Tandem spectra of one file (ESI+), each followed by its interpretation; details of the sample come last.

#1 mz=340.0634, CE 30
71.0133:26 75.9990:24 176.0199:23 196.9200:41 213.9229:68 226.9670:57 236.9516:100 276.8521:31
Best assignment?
Likely inorganic or metal-containing ion. Retention time: 56.7 min.

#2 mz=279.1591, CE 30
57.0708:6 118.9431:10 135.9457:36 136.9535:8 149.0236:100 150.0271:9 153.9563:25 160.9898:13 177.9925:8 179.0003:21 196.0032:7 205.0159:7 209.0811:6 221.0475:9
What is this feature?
Ion C16H23O4+, likely [M+H]+ of C16H22O4; structure open. Some main peaks are unassigned, so the spectrum may be mixed. Retention time: 56.8 min.

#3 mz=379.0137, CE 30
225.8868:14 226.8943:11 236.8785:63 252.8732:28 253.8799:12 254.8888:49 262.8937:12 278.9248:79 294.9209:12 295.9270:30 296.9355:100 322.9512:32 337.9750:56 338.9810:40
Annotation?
Likely inorganic or metal-containing ion. Retention time: 56.8 min.

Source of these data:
Organism listed for the study: Reticulitermes speratus
MS platform: Q Exactive
Sample metadata: isolate: WMC_MT552; tissue: Worker midgut content; organism: Reticulitermes speratus
